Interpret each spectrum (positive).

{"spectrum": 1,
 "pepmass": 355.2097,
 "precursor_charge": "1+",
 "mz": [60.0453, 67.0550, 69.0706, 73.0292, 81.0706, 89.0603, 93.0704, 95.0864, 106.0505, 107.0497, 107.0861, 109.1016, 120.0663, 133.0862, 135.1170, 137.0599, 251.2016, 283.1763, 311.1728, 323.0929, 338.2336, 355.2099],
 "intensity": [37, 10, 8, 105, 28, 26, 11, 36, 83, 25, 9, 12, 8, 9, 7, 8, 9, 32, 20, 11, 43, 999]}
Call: Tentative composition C17H32NaO6+. (p = 0.65). RT = 858 s.
Peaks:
  67.0550: C5H7+
  69.0706: C5H9+
  73.0292: C3H5O2+
  81.0706: C6H9+
  89.0603: C4H9O2+
  93.0704: C7H9+
  95.0864: C7H11+
  107.0497: C7H7O+
  107.0861: C8H11+
  109.1016: C8H13+
  133.0862: C6H13O3+
  135.1170: C10H15+
  137.0599: C8H9O2+
  251.2016: C16H27O2+
  355.2099: C17H32NaO6+ precursor

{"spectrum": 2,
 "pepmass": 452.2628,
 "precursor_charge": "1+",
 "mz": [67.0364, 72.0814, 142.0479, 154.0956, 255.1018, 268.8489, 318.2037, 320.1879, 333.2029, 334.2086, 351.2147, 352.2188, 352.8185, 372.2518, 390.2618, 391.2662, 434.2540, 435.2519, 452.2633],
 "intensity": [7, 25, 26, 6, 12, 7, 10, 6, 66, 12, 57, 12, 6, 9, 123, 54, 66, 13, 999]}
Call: Ion formula C22H39NNaO7+; adduct and structure open. This ion alone may not settle the call. RT = 859 s

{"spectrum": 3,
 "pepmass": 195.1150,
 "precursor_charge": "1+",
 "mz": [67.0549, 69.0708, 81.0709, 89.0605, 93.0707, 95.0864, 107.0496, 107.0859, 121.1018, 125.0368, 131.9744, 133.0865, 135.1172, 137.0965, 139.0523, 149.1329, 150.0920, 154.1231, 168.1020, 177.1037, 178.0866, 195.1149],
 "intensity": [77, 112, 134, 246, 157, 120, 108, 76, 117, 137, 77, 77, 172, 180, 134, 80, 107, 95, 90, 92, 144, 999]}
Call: Tentative composition C8H20O3P+. The call may need more than this one scan. RT = 859 s

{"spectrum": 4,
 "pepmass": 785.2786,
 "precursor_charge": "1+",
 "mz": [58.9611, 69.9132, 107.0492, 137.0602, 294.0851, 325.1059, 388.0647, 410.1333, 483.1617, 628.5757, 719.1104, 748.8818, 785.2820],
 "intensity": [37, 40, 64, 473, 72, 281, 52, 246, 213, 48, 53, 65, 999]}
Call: Ion C41H46NaO14+, likely [M+Na]+ of C41H46O14; structure open. (p = 0.72). RT = 860 s.
Peaks:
  107.0492: C7H7O+
  137.0602: C8H9O2+
  325.1059: C17H18NaO5+
  388.0647: C15H16O12+•
  410.1333: C30H18O2+•
  785.2820: C41H46NaO14+ precursor

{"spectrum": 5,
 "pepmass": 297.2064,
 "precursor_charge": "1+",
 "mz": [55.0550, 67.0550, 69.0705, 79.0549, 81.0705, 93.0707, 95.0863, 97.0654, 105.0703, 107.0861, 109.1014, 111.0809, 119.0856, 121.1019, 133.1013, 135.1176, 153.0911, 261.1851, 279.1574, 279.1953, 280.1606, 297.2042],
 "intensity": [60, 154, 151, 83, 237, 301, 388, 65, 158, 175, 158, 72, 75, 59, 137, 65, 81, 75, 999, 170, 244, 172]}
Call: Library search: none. No formula scored well. Small ions: 135.1176 C10H15+, 121.1019 C9H13+, 111.0809 C7H11O+, 109.1014 C8H13+, 107.0861 C8H11+, 105.0703 C8H9+, 97.0654 C6H9O+, 95.0863 C7H11+, 93.0707 C7H9+, 81.0705 C6H9+, 79.0549 C6H7+, 69.0705 C5H9+, 67.0550 C5H7+, 55.0550 C4H7+. RT = 860 s

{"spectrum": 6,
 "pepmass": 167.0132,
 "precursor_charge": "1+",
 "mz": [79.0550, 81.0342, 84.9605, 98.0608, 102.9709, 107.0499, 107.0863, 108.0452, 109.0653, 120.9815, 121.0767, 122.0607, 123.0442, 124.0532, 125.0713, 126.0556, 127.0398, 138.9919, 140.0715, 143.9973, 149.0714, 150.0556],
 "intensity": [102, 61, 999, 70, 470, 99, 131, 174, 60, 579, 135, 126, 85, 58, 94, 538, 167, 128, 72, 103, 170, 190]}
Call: Likely calcium adduct ion: CaC5H7N2O2+. (p = 0.65). RT = 862 s

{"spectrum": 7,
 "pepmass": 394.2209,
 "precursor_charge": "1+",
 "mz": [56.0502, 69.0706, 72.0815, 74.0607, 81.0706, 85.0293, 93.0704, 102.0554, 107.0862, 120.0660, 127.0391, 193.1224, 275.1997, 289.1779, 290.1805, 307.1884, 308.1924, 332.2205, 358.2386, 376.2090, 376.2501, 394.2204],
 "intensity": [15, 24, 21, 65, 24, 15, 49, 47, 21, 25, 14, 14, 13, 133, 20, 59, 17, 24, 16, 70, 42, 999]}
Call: Ion C19H33NNaO6+, likely [M+Na]+ of C19H33NO6; structure open. (p = 0.95). RT = 862 s.
Peaks:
  56.0502: C3H6N+
  69.0706: C5H9+
  72.0815: C4H10N+
  74.0607: C3H8NO+
  81.0706: C6H9+
  85.0293: C4H5O2+
  93.0704: C7H9+
  102.0554: C4H8NO2+
  107.0862: C8H11+
  120.0660: C4H10NO3+
  127.0391: C6H7O3+
  193.1224: C12H17O2+
  275.1997: C16H28NaO2+
  332.2205: C18H31NNaO3+ (loss of CH2O3)
  394.2204: C19H33NNaO6+ precursor

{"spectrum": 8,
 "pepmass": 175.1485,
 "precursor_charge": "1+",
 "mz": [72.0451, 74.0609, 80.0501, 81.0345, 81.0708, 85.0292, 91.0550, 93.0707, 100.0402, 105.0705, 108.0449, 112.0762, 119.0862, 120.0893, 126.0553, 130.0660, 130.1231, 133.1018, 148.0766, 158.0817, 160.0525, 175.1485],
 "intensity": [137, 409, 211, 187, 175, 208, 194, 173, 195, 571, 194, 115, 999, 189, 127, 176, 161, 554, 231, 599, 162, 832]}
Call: Ion formula C13H19+; adduct and structure open. RT = 862 s

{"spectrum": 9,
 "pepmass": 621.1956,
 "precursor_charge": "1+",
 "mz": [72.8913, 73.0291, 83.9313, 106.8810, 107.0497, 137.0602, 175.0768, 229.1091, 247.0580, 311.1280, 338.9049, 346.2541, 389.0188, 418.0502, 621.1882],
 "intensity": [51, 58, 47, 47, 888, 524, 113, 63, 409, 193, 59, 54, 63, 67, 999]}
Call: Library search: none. No formula scored well. Small ions: 107.0497 C7H7O+, 73.0291 C3H5O2+. RT = 862 s

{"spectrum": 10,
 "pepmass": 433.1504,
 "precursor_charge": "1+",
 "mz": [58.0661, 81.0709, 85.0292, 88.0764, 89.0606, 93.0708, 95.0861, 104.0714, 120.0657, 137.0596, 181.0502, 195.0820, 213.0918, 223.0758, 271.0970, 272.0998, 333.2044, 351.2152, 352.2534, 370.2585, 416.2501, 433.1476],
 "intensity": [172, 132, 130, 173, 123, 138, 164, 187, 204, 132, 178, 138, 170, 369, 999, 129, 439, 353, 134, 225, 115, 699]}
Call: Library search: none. No formula scored well. Neutral losses: C6H10O5 to 271.0970. Small ions: 120.0657 C4H10NO3+, 104.0714 C4H10NO2+, 95.0861 C7H11+, 93.0708 C7H9+, 89.0606 C4H9O2+, 88.0764 C4H10NO+, 85.0292 C4H5O2+. RT = 863 s

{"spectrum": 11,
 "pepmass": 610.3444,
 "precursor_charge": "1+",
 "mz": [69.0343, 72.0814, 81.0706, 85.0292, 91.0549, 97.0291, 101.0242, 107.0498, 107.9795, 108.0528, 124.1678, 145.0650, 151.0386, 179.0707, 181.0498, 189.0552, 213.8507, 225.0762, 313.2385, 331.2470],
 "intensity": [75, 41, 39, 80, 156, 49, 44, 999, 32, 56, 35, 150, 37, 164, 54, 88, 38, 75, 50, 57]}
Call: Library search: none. No formula scored well. Small ions: 107.0498 C7H7O+, 91.0549 C7H7+, 85.0292 C4H5O2+, 69.0343 C4H5O+. Possible markers: 91.0549 (benzyl or tropylium). RT = 863 s

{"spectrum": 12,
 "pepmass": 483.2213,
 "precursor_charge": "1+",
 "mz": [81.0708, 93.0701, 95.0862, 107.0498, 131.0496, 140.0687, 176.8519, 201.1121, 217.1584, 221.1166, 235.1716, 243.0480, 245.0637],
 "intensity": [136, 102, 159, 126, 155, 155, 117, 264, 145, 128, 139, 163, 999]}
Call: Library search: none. No formula scored well. Small ions: 107.0498 C7H7O+, 95.0862 C7H11+, 93.0701 C7H9+, 81.0708 C6H9+. RT = 863 s

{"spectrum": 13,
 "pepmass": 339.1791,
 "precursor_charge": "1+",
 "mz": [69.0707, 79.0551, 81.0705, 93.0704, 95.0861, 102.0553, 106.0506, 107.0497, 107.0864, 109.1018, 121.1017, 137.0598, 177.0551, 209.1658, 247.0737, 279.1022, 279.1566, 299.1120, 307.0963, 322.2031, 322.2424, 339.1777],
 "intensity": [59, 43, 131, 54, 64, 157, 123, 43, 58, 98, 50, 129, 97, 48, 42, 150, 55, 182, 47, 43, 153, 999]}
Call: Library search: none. No formula scored well. Small ions: 121.1017 C9H13+, 109.1018 C8H13+, 107.0864 C8H11+, 107.0497 C7H7O+, 106.0506 C3H8NO3+, 102.0553 C4H8NO2+, 95.0861 C7H11+, 93.0704 C7H9+, 81.0705 C6H9+, 79.0551 C6H7+, 69.0707 C5H9+. RT = 863 s

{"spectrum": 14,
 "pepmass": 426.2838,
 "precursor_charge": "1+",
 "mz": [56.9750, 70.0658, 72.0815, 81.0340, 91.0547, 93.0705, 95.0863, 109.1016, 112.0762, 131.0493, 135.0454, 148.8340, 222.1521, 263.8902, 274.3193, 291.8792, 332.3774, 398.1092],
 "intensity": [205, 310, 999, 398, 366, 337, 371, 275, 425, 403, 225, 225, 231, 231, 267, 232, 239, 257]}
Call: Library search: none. No formula scored well. Small ions: 112.0762 C6H10NO+, 109.1016 C8H13+, 95.0863 C7H11+, 93.0705 C7H9+, 91.0547 C7H7+, 81.0340 C5H5O+, 72.0815 C4H10N+, 70.0658 C4H8N+. Possible markers: 91.0547 (benzyl or tropylium), 70.0658 (proline immonium). RT = 864 s

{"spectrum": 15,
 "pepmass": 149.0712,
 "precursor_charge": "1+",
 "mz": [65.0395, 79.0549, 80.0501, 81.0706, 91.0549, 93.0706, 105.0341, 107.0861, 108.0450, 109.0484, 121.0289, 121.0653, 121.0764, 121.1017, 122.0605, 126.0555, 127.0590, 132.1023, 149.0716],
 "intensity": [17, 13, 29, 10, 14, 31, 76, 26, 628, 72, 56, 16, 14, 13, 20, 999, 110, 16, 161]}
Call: Tentative composition C8H9N2O+. Some main peaks are unassigned, so the spectrum may be mixed. RT = 866 s

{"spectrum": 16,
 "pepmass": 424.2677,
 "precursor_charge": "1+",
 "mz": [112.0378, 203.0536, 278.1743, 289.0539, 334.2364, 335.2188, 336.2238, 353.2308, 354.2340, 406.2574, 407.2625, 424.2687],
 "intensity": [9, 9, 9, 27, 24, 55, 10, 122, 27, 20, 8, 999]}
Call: Ion C21H39NNaO6+, likely [M+Na]+ of C21H39NO6; structure open. (p = 0.71). RT = 866 s.
Peaks:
  112.0378: C3H7NNaO2+
  203.0536: C6H12NaO6+
  278.1743: C14H25NNaO3+
  334.2364: C18H33NNaO3+ (loss of C3H6O3)
  353.2308: C18H34NaO5+ (loss of C3H5NO)
  406.2574: C21H37NNaO5+ (loss of H2O)
  424.2687: C21H39NNaO6+ precursor

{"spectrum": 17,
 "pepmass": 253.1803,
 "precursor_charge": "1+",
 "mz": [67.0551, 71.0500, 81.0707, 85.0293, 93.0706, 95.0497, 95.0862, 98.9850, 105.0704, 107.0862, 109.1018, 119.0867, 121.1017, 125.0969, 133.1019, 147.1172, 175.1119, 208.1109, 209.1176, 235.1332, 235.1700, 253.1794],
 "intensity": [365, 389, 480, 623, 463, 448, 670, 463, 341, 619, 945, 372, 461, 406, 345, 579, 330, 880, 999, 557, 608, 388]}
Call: Ion C15H25O3+, likely [M+H]+ of C15H24O3; structure open. (p = 0.82). RT = 866 s.
Peaks:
  67.0551: C5H7+
  71.0500: C4H7O+
  81.0707: C6H9+
  85.0293: C4H5O2+
  93.0706: C7H9+
  95.0497: C6H7O+
  95.0862: C7H11+
  105.0704: C8H9+
  107.0862: C8H11+
  109.1018: C8H13+
  119.0867: C9H11+
  121.1017: C9H13+
  125.0969: C8H13O+
  133.1019: C10H13+
  147.1172: C11H15+
  175.1119: C12H15O+ (loss of C3H10O2)
  209.1176: C12H17O3+ (loss of C3H8)
  235.1700: C15H23O2+ (loss of H2O)
  253.1794: C15H25O3+ precursor

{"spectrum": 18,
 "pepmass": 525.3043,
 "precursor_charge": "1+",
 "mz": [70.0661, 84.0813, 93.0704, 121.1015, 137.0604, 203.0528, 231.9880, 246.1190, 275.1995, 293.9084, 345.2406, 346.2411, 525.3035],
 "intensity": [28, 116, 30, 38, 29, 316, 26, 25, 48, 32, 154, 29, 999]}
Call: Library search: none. No formula scored well. Neutral losses: C6H12O6 to 345.2406. Small ions: 137.0604 C8H9O2+, 121.1015 C9H13+, 93.0704 C7H9+, 84.0813 C5H10N+. Possible markers: 84.0813 (lysine or pipecolate immonium). RT = 867 s

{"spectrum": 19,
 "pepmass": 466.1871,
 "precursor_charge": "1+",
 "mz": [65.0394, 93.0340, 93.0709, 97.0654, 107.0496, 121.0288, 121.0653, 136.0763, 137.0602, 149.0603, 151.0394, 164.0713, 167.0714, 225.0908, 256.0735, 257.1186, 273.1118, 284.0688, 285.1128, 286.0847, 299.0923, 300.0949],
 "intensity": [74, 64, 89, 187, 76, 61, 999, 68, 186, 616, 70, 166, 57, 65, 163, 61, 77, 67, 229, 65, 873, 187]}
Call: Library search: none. No formula scored well. Small ions: 167.0714 C9H11O3+, 151.0394 C8H7O3+, 136.0763 C8H10NO+, 121.0653 C8H9O+, 107.0496 C7H7O+, 97.0654 C6H9O+, 93.0709 C7H9+, 93.0340 C6H5O+, 65.0394 C5H5+. RT = 867 s

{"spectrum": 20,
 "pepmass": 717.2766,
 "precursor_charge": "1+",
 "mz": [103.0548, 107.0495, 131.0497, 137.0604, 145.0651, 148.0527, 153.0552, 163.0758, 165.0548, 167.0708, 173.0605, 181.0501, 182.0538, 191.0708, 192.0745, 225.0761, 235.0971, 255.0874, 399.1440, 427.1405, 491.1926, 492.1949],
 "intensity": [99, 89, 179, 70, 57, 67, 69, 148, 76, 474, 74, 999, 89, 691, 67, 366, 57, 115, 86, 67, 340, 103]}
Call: Tentative composition C36H45O15+. (p = 0.74). RT = 868 s.
Peaks:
  103.0548: C8H7+
  107.0495: C7H7O+
  131.0497: C9H7O+
  137.0604: C8H9O2+
  145.0651: C10H9O+
  153.0552: C8H9O3+
  163.0758: C10H11O2+
  165.0548: C9H9O3+
  167.0708: C9H11O3+
  173.0605: C11H9O2+
  181.0501: C9H9O4+
  191.0708: C11H11O3+
  225.0761: C11H13O5+
  235.0971: C13H15O4+
  255.0874: C12H15O6+
  427.1405: C23H23O8+
  491.1926: C25H31O10+

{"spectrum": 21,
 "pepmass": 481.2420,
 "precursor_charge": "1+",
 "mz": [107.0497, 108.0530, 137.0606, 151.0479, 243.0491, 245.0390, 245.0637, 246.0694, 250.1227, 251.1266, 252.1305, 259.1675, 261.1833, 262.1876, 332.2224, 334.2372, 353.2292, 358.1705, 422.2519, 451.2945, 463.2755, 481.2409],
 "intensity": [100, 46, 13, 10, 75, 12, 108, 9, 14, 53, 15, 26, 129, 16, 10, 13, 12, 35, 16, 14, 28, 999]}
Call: Ion C23H38NaO9+, likely [M+Na]+ of C23H38O9; structure open. (p = 0.88). RT = 868 s.
Peaks:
  107.0497: C7H7O+
  137.0606: C8H9O2+
  243.0491: C8H12NaO7+
  245.0637: C8H14NaO7+
  251.1266: C12H20NaO4+
  259.1675: C15H24NaO2+
  261.1833: C15H26NaO2+
  481.2409: C23H38NaO9+ precursor

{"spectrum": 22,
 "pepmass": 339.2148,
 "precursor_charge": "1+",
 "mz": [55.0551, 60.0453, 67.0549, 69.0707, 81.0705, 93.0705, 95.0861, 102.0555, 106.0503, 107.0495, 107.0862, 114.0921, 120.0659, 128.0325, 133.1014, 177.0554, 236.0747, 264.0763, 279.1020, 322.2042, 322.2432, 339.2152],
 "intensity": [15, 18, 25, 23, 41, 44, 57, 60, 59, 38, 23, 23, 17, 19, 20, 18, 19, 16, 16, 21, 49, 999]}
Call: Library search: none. No formula scored well. Small ions: 133.1014 C10H13+, 120.0659 C4H10NO3+, 114.0921 C6H12NO+, 107.0862 C8H11+, 107.0495 C7H7O+, 106.0503 C3H8NO3+, 102.0555 C4H8NO2+, 95.0861 C7H11+, 93.0705 C7H9+, 81.0705 C6H9+, 69.0707 C5H9+, 67.0549 C5H7+. RT = 868 s

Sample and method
Organism or sample type: Cyrtopodium glutiniferum
Acquired on: Q Exactive Plus
Study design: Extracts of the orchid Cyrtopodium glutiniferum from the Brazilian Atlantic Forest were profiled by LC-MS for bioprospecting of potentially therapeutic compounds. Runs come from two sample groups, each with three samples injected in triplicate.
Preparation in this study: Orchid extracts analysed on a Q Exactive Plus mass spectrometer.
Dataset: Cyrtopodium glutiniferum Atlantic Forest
